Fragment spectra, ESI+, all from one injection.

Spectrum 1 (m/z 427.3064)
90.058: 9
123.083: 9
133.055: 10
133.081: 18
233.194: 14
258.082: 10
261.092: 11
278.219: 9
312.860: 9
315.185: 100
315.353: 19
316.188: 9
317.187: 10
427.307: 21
The ion is C24H43O6+. Another ion of the same compound would help confirm this. Much of the strong signal is not assigned to this ion. tR 13.2 min.

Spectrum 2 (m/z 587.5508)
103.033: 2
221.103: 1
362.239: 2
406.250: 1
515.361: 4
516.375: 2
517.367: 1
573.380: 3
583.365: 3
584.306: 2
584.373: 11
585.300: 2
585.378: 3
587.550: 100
The ion is C36H72N2NaO2+. Another ion of the same compound would help confirm this. tR 13.2 min.

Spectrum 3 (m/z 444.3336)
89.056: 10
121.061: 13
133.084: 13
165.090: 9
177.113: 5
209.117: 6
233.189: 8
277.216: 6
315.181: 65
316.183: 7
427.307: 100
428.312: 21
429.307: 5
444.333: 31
Likely CC(C)(C)CC(C)(C)c1ccc(OCCOCCOCCOCCOCCO)cc1 (C24H42O6, [M+NH4]+). tR 13.2 min.
Candidates for C24H42O6 [M+NH4]+, with the chance of each: CC(C)(C)CC(C)(C)c1ccc(OCCOCCOCCOCCOCCO)cc1: 75%; CCCCCC(C)(C)c1ccc(OCCOCCOCCOCCOCCO)cc1: 5%; not listed: 20%
Annotated peaks: 165.090: C10H13O2+; 209.117: C12H17O3+; 233.189: C16H25O+ from *CCOc1ccc(C(C)(C)CC(C)(C)C)cc1; 315.181: C16H27O6+ from *c1ccc(OCCOCCOCCOCCOCCO)cc1; 427.307: C24H43O6+ (NH3 lost); 444.333: C24H46NO6+ precursor

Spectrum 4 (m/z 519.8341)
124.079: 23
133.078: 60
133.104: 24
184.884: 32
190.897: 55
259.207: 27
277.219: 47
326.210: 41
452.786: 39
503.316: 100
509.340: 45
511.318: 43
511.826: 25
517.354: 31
Unassigned. tR 13.2 min.

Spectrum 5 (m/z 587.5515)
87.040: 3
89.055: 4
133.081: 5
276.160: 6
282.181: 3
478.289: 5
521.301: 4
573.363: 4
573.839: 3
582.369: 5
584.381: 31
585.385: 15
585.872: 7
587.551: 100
The ion is C36H72N2NaO2+. Another ion of the same compound would help confirm this. tR 13.2 min.

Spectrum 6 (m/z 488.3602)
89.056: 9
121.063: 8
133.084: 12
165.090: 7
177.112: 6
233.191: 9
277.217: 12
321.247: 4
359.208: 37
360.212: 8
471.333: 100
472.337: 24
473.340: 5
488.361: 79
Likely CC(C)(C)CC(C)(C)c1ccc(OCCOCCOCCOCCOCCOCCO)cc1 (C26H46O7, [M+NH4]+). Class: Benzene and substituted derivatives. tR 13.1 min.
Candidates for C26H46O7 [M+NH4]+, with the chance of each: CC(C)(C)CC(C)(C)c1ccc(OCCOCCOCCOCCOCCOCCO)cc1: 77%; not listed: 23%
Annotated peaks: 165.090: C10H13O2+; 233.191: C16H25O+ from *CCOc1ccc(C(C)(C)CC(C)(C)C)cc1; 359.208: C18H31O7+ from *c1ccc(OCCOCCOCCOCCOCCOCCO)cc1; 471.333: C26H47O7+ (NH3 lost); 488.361: C26H50NO7+ precursor

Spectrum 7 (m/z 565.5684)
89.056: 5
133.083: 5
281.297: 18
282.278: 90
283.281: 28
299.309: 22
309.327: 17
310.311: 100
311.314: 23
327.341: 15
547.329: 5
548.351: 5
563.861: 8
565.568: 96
Likely N-[2-(hexadecanoylamino)ethyl]octadecanamide, CCCCCCCCCCCCCCCCCC(=O)NCCNC(=O)CCCCCCCCCCCCCCC or a close isomer (C36H72N2O2, [M+H]+). A better scan would help confirm this. tR 13.2 min.
Candidates for C36H72N2O2 [M+H]+, with the chance of each: N-[2-(hexadecanoylamino)ethyl]octadecanamide, CCCCCCCCCCCCCCCCCC(=O)NCCNC(=O)CCCCCCCCCCCCCCC: 74%; not listed: 26%
Annotated peaks: 282.278: C18H36NO+; 309.327: C20H41N2+; 310.311: C20H40NO+; 565.568: C36H73N2O2+ precursor

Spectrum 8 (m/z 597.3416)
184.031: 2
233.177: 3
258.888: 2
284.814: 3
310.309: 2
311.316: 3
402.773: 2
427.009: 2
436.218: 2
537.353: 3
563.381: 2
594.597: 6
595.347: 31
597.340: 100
The ion is C30H54KO9+. Another ion of the same compound would help confirm this. tR 13.2 min.

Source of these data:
Organism or sample type: Citrus sinensis
Acquired on: maXis 4G
Material: leaf
Extract: ethanol (100%)
Study: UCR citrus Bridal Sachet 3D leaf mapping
